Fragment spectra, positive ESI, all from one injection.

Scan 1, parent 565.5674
310.3107 100 C20H40NO+
282.2809 94 C18H36NO+
565.5672 66 precursor
327.3390 38 C20H43N2O+
299.3057 35 C18H39N2O+
281.2971 26 C18H37N2+
309.3269 20 C20H41N2+
283.2827 19
328.3427 7
311.3170 7
300.3072 5
Likely N-[2-(hexadecanoylamino)ethyl]octadecanamide, CCCCCCCCCCCCCCCCCC(=O)NCCNC(=O)CCCCCCCCCCCCCCC or a close isomer (C36H72N2O2, [M+H]+). Likely class: Fatty Acyls. It comes off at 571 s.
Chance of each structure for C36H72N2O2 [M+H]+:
- N-[2-(hexadecanoylamino)ethyl]octadecanamide, CCCCCCCCCCCCCCCCCC(=O)NCCNC(=O)CCCCCCCCCCCCCCC: 0.73
- none of these: 0.27

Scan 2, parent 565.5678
282.2799 100 C18H36NO+
565.5665 91 precursor
310.3123 85 C20H40NO+
327.3372 45 C20H43N2O+
299.3071 42 C18H39N2O+
281.2951 36 C18H37N2+
309.3278 26 C20H41N2+
311.3147 18
283.2815 13
328.3414 12
300.3059 11
Likely N-[2-(hexadecanoylamino)ethyl]octadecanamide, CCCCCCCCCCCCCCCCCC(=O)NCCNC(=O)CCCCCCCCCCCCCCC or a close isomer (C36H72N2O2, [M+H]+). Likely class: Fatty Acyls. It comes off at 572 s.
Chance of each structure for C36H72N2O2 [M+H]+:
- N-[2-(hexadecanoylamino)ethyl]octadecanamide, CCCCCCCCCCCCCCCCCC(=O)NCCNC(=O)CCCCCCCCCCCCCCC: 0.73
- none of these: 0.27

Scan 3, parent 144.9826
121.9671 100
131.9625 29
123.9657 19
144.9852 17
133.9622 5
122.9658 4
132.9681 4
Likely inorganic or metal-containing ion. It comes off at 575 s.

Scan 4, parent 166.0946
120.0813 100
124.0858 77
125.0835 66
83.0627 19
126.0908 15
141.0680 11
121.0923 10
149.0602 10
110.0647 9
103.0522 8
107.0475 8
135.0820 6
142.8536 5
No formula scored well. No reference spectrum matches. It comes off at 576 s.

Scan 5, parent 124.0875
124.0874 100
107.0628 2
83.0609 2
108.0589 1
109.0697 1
Ion formula C6H10N3+; adduct and structure open. It comes off at 580 s.

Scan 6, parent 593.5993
310.3107 100 C20H40NO+
593.5984 46 precursor
327.3403 32 C20H43N2O+
311.3159 20
309.3272 15 C20H41N2+
328.3424 5
575.5928 5 C38H75N2O+ (loss of H2O)
Tentatively CCCCCCCCCCCCCCCCCC(=O)NCCNC(=O)CCCCCCCCCCCCCCCCC or a related isomer (C38H76N2O2, [M+H]+). Likely class: Fatty Acyls. This scan alone may not settle the call. It comes off at 588 s.
Chance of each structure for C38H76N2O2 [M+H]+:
- CCCCCCCCCCCCCCCCCC(=O)NCCNC(=O)CCCCCCCCCCCCCCCCC: 0.61
- none of these: 0.39

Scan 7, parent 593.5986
310.3116 100 C20H40NO+
593.5975 31 precursor
309.3264 22 C20H41N2+
327.3388 21 C20H43N2O+
311.3161 10
282.2805 7 C18H36NO+
Likely CCCCCCCCCCCCCCCCCC(=O)NCCNC(=O)CCCCCCCCCCCCCCCCC or a close isomer (C38H76N2O2, [M+H]+). Likely class: Fatty Acyls. It comes off at 590 s.
Chance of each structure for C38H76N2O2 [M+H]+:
- CCCCCCCCCCCCCCCCCC(=O)NCCNC(=O)CCCCCCCCCCCCCCCCC: 0.73
- none of these: 0.27

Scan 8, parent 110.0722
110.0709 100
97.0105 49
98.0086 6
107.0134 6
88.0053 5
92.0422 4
Ion C5H8N3+, likely [M+H]+ of C5H7N3; structure open. It comes off at 591 s.

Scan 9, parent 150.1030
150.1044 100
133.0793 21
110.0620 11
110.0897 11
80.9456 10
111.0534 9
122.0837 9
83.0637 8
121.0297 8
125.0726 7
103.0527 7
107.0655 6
Ion formula probably C8H12N3+. This scan alone may not settle the call. It comes off at 595 s.

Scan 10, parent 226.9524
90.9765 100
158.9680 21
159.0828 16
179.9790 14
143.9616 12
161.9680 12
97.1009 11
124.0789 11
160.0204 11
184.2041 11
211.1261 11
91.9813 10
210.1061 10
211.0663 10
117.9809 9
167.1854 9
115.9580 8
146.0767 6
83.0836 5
Reads as salt cluster ion (C3H3O6Na4+). This scan alone may not settle the call. It comes off at 595 s.

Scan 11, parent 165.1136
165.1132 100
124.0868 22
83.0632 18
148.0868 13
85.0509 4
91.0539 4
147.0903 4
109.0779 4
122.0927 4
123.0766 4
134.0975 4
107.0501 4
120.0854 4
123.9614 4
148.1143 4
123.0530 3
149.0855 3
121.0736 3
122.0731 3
Ion formula probably C8H13N4+. It comes off at 596 s.

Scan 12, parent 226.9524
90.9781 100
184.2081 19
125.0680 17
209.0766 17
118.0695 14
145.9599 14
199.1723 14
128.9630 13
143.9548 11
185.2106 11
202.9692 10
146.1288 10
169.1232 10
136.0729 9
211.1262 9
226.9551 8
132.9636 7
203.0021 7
Reads as salt cluster ion (C3HO4F3Na3+). This scan alone may not settle the call. It comes off at 596 s.

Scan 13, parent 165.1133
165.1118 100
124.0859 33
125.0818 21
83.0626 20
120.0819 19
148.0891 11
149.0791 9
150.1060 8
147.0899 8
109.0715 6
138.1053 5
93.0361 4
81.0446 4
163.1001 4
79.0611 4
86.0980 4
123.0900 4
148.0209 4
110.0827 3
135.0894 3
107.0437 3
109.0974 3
The ion at 83.0626 would be the monomer if this is a proton-bound dimer. Low-mass fragments fit 86.0980 C5H12N+, 81.0446 C4H5N2+. No formula scored well. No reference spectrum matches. It comes off at 597 s.

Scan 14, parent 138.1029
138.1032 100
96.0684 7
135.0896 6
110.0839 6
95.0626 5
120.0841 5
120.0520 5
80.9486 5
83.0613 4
Ion C7H12N3+, likely [M+H]+ of C7H11N3; structure open. It comes off at 597 s.

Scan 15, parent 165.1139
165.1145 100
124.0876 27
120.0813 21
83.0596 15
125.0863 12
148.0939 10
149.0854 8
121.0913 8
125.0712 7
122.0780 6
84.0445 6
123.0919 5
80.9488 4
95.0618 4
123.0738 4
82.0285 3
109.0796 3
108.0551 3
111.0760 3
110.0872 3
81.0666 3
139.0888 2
Ion formula probably C8H13N4+. This scan alone may not settle the call. It comes off at 598 s.

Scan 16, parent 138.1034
138.1038 100 precursor
97.0884 13
95.0608 8 C5H7N2+ (loss of C2H5N)
122.0808 7
119.9559 7
123.0939 6
Ion C7H12N3+, likely [M+H]+ of C7H11N3; structure open. This scan alone may not settle the call. It comes off at 598 s.
Chance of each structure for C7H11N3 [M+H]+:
- 3-(3-methylimidazol-4-yl)propan-1-imine, Cn1cncc1CCC=N: 0.37
- none of these: 0.63

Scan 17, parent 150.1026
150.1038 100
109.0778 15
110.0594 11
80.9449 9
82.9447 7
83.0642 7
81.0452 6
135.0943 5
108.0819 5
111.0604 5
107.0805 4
Ion formula probably C8H12N3+. It comes off at 598 s.

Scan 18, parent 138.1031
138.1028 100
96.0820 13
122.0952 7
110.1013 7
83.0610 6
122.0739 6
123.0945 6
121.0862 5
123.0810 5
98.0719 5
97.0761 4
Ion formula probably C7H12N3+. It comes off at 599 s.

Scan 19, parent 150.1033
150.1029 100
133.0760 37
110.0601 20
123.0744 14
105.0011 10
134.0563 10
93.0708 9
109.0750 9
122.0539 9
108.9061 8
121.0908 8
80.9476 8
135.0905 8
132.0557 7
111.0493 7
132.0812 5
Ion formula probably C8H12N3+. This scan alone may not settle the call. It comes off at 600 s.

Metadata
Study organism: Homo sapiens
MS platform: maXis
Method: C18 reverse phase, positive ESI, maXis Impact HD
Extract: SPE, 100% methanol elution
Setting: anaerobic
Material: culture supernatant
Medium: tryptic soy broth
Title: HMP cultures full set
Repository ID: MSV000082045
